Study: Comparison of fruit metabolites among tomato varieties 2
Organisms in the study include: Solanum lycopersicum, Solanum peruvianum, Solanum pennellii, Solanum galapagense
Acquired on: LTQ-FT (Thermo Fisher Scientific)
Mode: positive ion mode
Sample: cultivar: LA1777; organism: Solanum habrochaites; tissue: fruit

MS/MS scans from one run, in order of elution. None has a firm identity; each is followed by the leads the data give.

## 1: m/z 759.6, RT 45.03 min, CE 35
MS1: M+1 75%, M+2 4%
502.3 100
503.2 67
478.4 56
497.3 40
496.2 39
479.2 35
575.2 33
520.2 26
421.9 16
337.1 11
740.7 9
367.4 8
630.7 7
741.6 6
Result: Best ion formula, uncertain: C42H81NO8P+. What was isolated is the M+1 isotope of that ion.

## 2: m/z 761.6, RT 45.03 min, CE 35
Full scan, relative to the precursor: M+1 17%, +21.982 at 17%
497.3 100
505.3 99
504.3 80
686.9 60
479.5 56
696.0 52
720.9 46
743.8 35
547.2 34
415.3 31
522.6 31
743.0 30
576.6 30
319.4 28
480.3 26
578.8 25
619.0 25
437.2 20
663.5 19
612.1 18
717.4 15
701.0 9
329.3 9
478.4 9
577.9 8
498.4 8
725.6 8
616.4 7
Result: Best ion formula, uncertain: C42H83NO8P+. What was isolated is the M+1 isotope of that ion.

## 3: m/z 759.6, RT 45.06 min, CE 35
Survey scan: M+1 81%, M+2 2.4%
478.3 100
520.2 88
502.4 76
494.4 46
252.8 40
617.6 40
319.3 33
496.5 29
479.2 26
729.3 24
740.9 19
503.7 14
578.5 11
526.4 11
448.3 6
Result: Best ion formula, uncertain: C42H81NO8P+. What was isolated is the M+1 isotope of that ion.

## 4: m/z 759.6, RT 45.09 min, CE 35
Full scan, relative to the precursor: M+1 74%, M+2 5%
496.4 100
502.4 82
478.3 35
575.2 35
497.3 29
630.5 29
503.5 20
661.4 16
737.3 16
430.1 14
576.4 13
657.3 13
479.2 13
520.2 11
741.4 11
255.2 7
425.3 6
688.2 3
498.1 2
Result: Best ion formula, uncertain: C42H81NO8P+. What was isolated is the M+1 isotope of that ion. Confidence 0.64.

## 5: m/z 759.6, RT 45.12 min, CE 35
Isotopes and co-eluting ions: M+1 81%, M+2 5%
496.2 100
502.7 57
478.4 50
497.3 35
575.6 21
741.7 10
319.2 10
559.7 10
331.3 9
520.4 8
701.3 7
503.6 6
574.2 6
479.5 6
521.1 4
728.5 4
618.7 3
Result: Best ion formula, uncertain: C42H81NO8P+. What was isolated is the M+1 isotope of that ion.

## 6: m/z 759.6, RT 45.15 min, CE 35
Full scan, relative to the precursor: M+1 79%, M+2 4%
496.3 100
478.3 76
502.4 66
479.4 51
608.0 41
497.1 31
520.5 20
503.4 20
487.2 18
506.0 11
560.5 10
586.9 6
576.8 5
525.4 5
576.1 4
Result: Best ion formula, uncertain: C42H81NO8P+. What was isolated is the M+1 isotope of that ion.

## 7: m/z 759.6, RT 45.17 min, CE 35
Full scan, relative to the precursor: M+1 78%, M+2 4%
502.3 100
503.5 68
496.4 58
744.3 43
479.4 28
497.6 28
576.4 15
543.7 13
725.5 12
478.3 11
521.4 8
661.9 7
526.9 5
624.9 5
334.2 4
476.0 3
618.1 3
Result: Best ion formula, uncertain: C42H81NO8P+. What was isolated is the M+1 isotope of that ion.

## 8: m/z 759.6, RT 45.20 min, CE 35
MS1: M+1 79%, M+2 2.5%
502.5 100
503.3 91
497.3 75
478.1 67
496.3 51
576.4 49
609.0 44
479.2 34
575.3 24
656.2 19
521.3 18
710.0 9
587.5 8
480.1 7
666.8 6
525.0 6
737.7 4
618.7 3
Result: Best ion formula, uncertain: C42H81NO8P+. What was isolated is the M+1 isotope of that ion.

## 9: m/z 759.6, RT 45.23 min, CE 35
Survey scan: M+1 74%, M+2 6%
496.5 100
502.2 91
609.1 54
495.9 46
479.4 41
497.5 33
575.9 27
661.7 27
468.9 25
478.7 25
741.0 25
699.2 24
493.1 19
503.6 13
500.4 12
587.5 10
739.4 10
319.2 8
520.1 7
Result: Best ion formula, uncertain: C42H81NO8P+. What was isolated is the M+1 isotope of that ion.

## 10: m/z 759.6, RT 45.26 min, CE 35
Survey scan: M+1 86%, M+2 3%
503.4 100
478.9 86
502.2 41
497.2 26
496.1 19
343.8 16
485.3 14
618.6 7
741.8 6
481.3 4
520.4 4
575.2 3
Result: Best ion formula, uncertain: C42H81NO8P+. What was isolated is the M+1 isotope of that ion.

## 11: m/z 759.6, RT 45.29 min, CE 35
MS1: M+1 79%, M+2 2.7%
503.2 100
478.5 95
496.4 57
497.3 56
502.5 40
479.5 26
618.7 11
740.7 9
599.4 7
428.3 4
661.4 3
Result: Best ion formula, uncertain: C42H81NO8P+. What was isolated is the M+1 isotope of that ion.

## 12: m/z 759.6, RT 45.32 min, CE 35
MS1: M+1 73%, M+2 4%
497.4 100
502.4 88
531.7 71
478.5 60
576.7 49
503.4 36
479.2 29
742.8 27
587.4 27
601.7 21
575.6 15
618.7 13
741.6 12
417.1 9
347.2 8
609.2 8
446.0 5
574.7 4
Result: Best ion formula, uncertain: C42H81NO8P+. What was isolated is the M+1 isotope of that ion.

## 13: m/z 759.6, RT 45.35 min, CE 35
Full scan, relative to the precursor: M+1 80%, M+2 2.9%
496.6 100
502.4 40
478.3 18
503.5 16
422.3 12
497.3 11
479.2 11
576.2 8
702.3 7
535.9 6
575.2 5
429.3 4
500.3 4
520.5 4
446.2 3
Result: Best ion formula, uncertain: C42H81NO8P+. What was isolated is the M+1 isotope of that ion.

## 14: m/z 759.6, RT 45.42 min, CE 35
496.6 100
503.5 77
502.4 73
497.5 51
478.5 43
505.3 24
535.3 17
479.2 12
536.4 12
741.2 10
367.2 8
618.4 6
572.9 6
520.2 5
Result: Best ion formula, uncertain: C42H81NO8P+. What was isolated is the M+1 isotope of that ion.

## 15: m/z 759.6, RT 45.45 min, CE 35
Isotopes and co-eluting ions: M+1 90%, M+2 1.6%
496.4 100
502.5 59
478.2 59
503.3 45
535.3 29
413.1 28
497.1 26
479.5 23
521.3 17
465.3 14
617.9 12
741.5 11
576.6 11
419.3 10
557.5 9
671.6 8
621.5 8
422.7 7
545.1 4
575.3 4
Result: Best ion formula, uncertain: C42H81NO8P+. What was isolated is the M+1 isotope of that ion.

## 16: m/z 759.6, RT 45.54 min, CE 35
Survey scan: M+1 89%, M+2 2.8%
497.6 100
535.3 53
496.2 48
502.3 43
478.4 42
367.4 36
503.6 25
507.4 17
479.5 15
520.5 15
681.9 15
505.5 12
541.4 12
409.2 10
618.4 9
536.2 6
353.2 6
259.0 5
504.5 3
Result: Best ion formula, uncertain: C42H81NO8P+. What was isolated is the M+1 isotope of that ion.

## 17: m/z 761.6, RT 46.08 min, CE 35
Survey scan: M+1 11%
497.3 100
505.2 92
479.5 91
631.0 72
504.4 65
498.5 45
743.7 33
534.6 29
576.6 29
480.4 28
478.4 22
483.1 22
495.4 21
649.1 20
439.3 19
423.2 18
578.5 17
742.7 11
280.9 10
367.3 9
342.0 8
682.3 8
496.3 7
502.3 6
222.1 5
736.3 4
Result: Best ion formula, uncertain: C42H83NO8P+. What was isolated is the M+1 isotope of that ion. Confidence 0.58.

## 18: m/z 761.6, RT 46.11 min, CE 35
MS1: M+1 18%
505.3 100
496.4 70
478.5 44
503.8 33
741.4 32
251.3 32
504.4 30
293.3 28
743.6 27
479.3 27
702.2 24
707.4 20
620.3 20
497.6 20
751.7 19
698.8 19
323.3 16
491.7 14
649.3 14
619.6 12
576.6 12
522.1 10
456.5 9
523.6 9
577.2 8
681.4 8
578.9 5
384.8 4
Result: Best ion formula, uncertain: C42H83NO8P+. What was isolated is the M+1 isotope of that ion.

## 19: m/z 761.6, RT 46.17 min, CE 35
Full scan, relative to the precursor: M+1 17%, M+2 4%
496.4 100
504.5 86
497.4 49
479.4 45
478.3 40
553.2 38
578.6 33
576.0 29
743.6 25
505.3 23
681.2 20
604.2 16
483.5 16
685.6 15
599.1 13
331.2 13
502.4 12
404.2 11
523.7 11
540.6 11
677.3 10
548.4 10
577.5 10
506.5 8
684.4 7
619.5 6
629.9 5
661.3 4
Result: Best ion formula, uncertain: C42H83NO8P+. What was isolated is the M+1 isotope of that ion. Confidence 0.59.
